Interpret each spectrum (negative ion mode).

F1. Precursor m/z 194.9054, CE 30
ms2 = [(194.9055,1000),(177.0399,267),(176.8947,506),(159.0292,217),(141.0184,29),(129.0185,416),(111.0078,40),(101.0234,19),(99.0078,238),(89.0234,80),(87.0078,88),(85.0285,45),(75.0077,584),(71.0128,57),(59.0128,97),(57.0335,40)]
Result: Losses from the precursor: H2O to 176.8947. The spectrum may be mixed. Observed at 10.3 min.

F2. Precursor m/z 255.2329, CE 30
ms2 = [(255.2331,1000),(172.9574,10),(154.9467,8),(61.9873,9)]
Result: The ion is C16H31O2-. Observed at 10.2 min.

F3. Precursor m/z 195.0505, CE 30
ms2 = [(195.0505,1000,"precursor"),(177.8945,17),(177.0398,226,"C6H9O6- (H2O lost)"),(176.8947,434),(159.0292,47,"C6H7O5- (2 H2O lost)"),(141.0184,26,"C6H5O4- (3 H2O lost)"),(129.0185,141,"C5H5O4- (CH6O3 lost)"),(116.9275,11),(111.0078,18,"C5H3O3- (CH8O4 lost)"),(99.0079,66,"C4H3O3- (C2H8O4 lost)"),(89.0235,65,"C3H5O3-"),(87.0078,48,"C3H3O3-"),(85.0285,26,"C4H5O2-"),(80.9642,23),(75.0078,334,"C2H3O3-"),(71.0129,31,"C3H3O2-"),(59.0128,70,"C2H3O2-"),(57.0336,24,"C3H5O-")]
Result: Likely Gluconic acid, O=C(O)C(O)C(O)C(O)C(O)CO or a close isomer (C6H12O7, [M-H]-). Class: Organooxygen compounds. (p = 0.87). Observed at 10.2 min.
Ranked candidates for C6H12O7 [M-H]-: Gluconic acid, O=C(O)C(O)C(O)C(O)C(O)CO 0.87; none of these 0.13

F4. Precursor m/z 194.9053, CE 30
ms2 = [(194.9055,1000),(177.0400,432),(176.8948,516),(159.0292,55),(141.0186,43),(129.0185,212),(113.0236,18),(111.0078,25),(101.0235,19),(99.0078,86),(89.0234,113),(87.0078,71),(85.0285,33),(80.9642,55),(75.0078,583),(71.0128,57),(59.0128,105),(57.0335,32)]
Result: Losses from the precursor: H2O to 176.8948. The spectrum may be mixed. Observed at 10.2 min.

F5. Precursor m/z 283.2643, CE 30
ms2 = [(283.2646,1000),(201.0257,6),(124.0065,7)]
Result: The ion is C18H35O2-. This scan alone may not settle the call. Observed at 10.2 min.

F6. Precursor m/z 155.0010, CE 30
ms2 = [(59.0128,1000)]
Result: Candidate ion formulas, none certain: C3H7O5S- 0.75. The first would be C3H8O5S as [M-H]-. Observed at 10.2 min.

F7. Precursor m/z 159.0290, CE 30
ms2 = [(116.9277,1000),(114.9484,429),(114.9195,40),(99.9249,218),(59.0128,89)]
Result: The ion is C6H7O5-. This scan alone may not settle the call. Some main peaks are unassigned, so the spectrum may be mixed. The spectrum may be mixed. Observed at 10.2 min.

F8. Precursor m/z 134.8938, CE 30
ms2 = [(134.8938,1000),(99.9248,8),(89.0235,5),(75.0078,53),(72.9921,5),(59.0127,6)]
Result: No annotation. Observed at 10.2 min.

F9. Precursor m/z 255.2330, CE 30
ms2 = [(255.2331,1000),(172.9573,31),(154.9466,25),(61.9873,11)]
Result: Best ion formula, uncertain: C16H31O2-. Observed at 10.3 min.

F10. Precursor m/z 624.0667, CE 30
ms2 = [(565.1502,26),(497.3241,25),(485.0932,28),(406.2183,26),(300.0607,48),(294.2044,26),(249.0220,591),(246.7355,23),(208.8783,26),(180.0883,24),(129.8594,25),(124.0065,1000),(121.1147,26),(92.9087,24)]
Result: Candidate ion formulas, none certain: C17H28N3O16P2S- 0.42. Observed at 10.1 min.

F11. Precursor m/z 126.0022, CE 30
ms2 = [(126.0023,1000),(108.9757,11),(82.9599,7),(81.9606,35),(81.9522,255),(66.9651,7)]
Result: Likely inorganic or metal-containing ion. (p = 0.80). Observed at 10.2 min.

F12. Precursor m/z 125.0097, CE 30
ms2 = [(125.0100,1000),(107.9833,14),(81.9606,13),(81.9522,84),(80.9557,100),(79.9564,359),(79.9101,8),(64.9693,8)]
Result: Likely inorganic or metal-containing ion. (p = 0.80). Observed at 10.2 min.

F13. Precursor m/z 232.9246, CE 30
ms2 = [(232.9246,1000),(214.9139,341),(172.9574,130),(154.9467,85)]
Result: Likely inorganic or metal-containing ion. (p = 0.80). Observed at 10.3 min.

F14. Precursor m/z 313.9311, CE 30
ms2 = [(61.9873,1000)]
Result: Likely inorganic or metal-containing ion. This scan alone may not settle the call. (p = 0.78). Observed at 10.2 min.

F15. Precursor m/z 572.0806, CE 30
ms2 = [(572.0812,278,"precursor"),(408.0118,563),(346.0559,603),(328.0456,260),(304.9834,974),(272.9572,319),(243.0273,65),(229.0669,21),(225.0172,39),(211.0010,38),(207.0062,30),(174.9794,55),(158.9245,156),(134.0464,89,"C5H4N5-"),(110.9843,52,"CH4O4P-"),(96.9687,214,"H2O4P-"),(78.9580,1000,"O3P-")]
Result: [M-H]- of C16H25N5O14P2; a weak lead is COC1OC(COP(=O)(O)OP(=O)(O)OCC2OC(n3cnc4c(N)ncnc43)C(O)C2O)C(O)C1O or something close to it. Class: Purine nucleotides. (p = 0.53). Observed at 10.2 min.
Ranked candidates for C16H25N5O14P2 [M-H]-: CC1OC(OP(=O)(O)OP(=O)(O)OCC2OC(n3cnc4c(N)ncnc43)C(O)C2O)C(O)C(O)C1O 0.30; COC1OC(COP(=O)(O)OP(=O)(O)OCC2OC(n3cnc4c(N)ncnc43)C(O)C2O)C(O)C1O 0.14; CC(OP(=O)(OCC1OC(n2cnc3c(N)ncnc32)C(O)C1O)OP(=O)(O)O)C(O)C(O)C(O)C=O 0.04; none of these 0.52

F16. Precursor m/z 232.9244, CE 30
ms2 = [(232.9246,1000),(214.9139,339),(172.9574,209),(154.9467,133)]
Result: Likely inorganic or metal-containing ion. (p = 0.80). Observed at 10.2 min.

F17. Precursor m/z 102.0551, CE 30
ms2 = [(102.0551,1000,"precursor"),(95.9513,6),(79.9564,6),(61.9872,6),(59.0128,55,"C2H3O2- (C2H5N lost)")]
Result: Best ion formula, uncertain: C4H8NO2-. (p = 0.89). Observed at 10.2 min.

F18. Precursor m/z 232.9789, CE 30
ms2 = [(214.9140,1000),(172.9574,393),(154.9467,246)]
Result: Likely inorganic or metal-containing ion. (p = 0.80) The spectrum may be mixed. Observed at 10.3 min.

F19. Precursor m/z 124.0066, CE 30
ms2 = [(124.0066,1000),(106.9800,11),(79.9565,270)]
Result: Likely inorganic or metal-containing ion. (p = 0.80). Observed at 10.2 min.

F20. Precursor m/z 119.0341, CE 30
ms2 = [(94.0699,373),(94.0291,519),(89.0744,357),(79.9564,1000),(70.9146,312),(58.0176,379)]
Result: Best ion formula, uncertain: C4H7O4-. This ion alone may not settle the call. Some main peaks are unassigned, so the spectrum may be mixed. Observed at 10.2 min.

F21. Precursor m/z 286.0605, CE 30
ms2 = [(286.0606,21,"precursor"),(166.0173,1000,"C4H8NO4S-"),(124.0064,43,"C2H6NO3S-"),(80.9641,24)]
Result: Likely formula C8H17NO8S ([M-H]-, ion C8H16NO8S-). (p = 0.75). Observed at 10.2 min.
Ranked candidates for C8H17NO8S [M-H]-: O=S(=O)(O)CCNC1OC(CO)C(O)C(O)C1O 0.11; O=CC(NCCS(=O)(=O)O)C(O)C(O)C(O)CO (in silico) 0.06; O=C(CNCCS(=O)(=O)O)C(O)C(O)C(O)CO 0.04; none of these 0.79

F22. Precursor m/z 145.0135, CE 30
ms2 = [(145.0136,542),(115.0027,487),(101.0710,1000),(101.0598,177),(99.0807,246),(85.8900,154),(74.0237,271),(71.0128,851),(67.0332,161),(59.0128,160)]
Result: Best ion formula, uncertain: C5H5O5-. This scan alone may not settle the call. The spectrum may be mixed. Observed at 10.2 min.

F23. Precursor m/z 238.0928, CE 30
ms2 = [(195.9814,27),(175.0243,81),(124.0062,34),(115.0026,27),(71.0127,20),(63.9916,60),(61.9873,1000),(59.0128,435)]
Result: Unknown. Observed at 10.2 min.

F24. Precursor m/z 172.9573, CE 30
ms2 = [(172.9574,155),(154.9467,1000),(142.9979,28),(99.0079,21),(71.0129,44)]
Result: Likely inorganic or metal-containing ion. (p = 0.80). Observed at 10.2 min.

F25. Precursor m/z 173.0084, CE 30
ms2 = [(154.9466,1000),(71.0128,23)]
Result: Best ion formula, uncertain: C6H5O6-. This spectrum alone may not be enough to confirm it. Some main peaks are unassigned, so the spectrum may be mixed. The spectrum may be mixed. Observed at 10.2 min.

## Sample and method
Organism: Mus musculus
Mass spectrometer: Thermo Q Exactive HF-X Orbitrap
Study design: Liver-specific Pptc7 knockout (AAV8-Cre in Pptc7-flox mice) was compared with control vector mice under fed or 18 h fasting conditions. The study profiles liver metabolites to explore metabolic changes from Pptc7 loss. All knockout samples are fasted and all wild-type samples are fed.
Material: Liver
Method: HILIC negative mode
Treatment: fasting 18 h
Extract: acetonitrile/methanol/water 4/4/2
Genotype: hepatic Pptc7 knockout
Data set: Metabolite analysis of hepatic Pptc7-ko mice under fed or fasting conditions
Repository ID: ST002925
